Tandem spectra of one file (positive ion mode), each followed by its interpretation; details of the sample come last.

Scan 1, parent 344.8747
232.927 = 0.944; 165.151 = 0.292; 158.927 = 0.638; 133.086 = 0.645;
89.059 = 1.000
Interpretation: Likely inorganic or metal-containing ion. A better scan would help confirm this. The spectrum may be mixed. RT = 845 s Collision energy 35.

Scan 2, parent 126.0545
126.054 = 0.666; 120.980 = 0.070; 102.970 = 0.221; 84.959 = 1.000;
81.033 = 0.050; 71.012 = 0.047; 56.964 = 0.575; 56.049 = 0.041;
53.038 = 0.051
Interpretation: Composition C6H8NO2+; not identified further. Some main peaks are unassigned, so the spectrum may be mixed. The spectrum may be mixed. RT = 845 s Collision energy 35.

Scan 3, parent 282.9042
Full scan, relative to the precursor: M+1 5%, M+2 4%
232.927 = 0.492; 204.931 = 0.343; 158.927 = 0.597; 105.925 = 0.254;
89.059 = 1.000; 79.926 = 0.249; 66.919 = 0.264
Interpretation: Likely inorganic or metal-containing ion. RT = 845 s Collision energy 35.

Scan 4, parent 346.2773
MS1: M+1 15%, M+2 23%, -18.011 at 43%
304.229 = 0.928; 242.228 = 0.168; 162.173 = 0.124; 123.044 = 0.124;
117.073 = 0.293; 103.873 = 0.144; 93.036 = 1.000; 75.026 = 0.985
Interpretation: Neutral losses: C3H6 to 304.229. No confident formula. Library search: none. RT = 845 s Collision energy 35.

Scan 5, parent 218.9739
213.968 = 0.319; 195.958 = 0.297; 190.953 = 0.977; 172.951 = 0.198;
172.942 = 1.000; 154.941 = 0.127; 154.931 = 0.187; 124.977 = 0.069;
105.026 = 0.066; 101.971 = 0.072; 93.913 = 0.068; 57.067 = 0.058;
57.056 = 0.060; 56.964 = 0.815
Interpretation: Likely inorganic or metal-containing ion. RT = 845 s Collision energy 35.

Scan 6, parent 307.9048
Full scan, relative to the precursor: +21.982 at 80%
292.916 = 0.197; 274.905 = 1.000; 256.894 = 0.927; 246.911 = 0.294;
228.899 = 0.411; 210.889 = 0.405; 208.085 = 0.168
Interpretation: Likely inorganic or metal-containing ion. RT = 846 s Collision energy 35.

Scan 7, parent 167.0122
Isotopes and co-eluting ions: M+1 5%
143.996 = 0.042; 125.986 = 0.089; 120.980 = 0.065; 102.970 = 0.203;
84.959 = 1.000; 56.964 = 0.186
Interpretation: Likely inorganic or metal-containing ion. RT = 846 s Collision energy 35.

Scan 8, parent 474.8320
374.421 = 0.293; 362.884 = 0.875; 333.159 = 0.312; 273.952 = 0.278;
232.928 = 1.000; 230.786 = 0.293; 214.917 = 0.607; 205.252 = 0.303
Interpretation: Likely inorganic or metal-containing ion. A better scan would help confirm this. RT = 846 s Collision energy 35.

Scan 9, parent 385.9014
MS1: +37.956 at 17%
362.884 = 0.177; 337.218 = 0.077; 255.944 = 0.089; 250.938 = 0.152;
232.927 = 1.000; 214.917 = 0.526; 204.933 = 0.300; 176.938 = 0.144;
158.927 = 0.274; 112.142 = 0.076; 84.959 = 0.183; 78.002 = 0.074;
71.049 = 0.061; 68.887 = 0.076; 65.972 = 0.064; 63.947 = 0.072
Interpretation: Likely inorganic or metal-containing ion. RT = 846 s Collision energy 35.

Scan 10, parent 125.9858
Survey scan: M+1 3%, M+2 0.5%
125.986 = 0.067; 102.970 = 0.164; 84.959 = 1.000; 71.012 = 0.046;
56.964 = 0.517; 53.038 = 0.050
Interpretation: Reads as calcium adduct ion (CaC3H4NO2+). RT = 847 s Collision energy 35.

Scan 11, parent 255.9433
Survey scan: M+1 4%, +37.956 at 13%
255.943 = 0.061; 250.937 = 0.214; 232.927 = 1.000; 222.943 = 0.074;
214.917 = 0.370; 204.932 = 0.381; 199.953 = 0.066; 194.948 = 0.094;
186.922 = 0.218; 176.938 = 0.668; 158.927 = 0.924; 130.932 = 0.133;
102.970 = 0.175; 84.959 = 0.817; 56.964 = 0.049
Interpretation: Likely inorganic or metal-containing ion. RT = 847 s Collision energy 35.

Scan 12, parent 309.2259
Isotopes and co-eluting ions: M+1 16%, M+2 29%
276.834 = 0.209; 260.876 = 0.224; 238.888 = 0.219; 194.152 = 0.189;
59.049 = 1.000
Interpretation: Tentatively PPG (5), CC(O)COC(C)COC(C)COC(C)COC(C)CO or a related isomer (C15H32O6, [M+H]+). RT = 847 s Collision energy 35.
Chance of each structure for C15H32O6 [M+H]+: PPG (5), CC(O)COC(C)COC(C)COC(C)COC(C)CO, p=0.42; something else, p=0.58
Fragment ions: m/z 59.049 C3H7O+

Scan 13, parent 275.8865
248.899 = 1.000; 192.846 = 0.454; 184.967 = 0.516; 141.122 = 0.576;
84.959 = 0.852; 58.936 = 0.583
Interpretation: Likely inorganic or metal-containing ion. RT = 847 s Collision energy 35.

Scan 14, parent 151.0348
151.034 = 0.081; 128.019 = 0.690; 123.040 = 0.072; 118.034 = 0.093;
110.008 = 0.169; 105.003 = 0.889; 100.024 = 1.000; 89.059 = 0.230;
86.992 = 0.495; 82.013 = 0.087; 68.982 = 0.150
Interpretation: Reads as magnesium adduct ion (MgC5H7N2O2+). The spectrum may be mixed. RT = 847 s Collision energy 35.

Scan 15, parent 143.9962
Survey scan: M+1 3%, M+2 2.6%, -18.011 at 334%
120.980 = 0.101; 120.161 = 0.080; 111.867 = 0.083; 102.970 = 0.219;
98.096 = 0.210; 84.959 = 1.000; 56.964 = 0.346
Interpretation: Likely inorganic or metal-containing ion. RT = 847 s Collision energy 35.

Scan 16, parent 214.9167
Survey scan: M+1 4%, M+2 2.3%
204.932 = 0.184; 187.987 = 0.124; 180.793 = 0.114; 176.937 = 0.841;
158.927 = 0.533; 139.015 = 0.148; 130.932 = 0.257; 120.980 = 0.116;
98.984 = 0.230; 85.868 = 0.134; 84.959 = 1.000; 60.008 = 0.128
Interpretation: Likely inorganic or metal-containing ion. RT = 847 s Collision energy 35.

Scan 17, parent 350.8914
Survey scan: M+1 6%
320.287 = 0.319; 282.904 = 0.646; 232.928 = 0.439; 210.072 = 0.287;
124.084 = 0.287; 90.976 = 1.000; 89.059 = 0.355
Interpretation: Likely inorganic or metal-containing ion. A better scan would help confirm this. RT = 847 s Collision energy 35.

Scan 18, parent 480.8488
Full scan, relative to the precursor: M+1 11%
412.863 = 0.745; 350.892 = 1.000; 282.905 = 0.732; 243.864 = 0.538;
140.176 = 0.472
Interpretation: Likely inorganic or metal-containing ion. RT = 848 s Collision energy 35.

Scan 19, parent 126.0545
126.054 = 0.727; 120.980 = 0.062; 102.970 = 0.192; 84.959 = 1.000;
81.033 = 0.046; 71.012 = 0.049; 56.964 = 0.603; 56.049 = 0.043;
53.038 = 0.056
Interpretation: Composition C6H8NO2+; not identified further. Some main peaks are unassigned, so the spectrum may be mixed. The spectrum may be mixed. RT = 848 s Collision energy 35.

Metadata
Species: Homo sapiens
Mass spectrometer: Obitrap ID-X Tribrid
Sample: method: HILIC, positive ESI, metabolomics; time: 790 days post-mortem; material: tibial bone; clinical group: deceased body donor; decomposition stage: Skeletonised
Title: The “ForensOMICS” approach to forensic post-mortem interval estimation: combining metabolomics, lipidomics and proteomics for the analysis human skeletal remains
